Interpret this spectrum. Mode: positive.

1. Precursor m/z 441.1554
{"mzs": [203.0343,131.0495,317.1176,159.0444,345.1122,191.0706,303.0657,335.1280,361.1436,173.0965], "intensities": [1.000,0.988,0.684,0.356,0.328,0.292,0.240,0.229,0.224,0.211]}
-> Likely calcium adduct ion: CaC16H30N2O8Na+. Confidence 0.60. RT = 1984 s

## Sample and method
Species: Aspergillus terreus
Acquired on: Q Exactive
Study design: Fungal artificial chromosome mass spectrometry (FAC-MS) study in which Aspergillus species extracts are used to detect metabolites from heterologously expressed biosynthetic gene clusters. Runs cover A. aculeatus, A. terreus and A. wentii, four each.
Study: FAC-MS A terreus
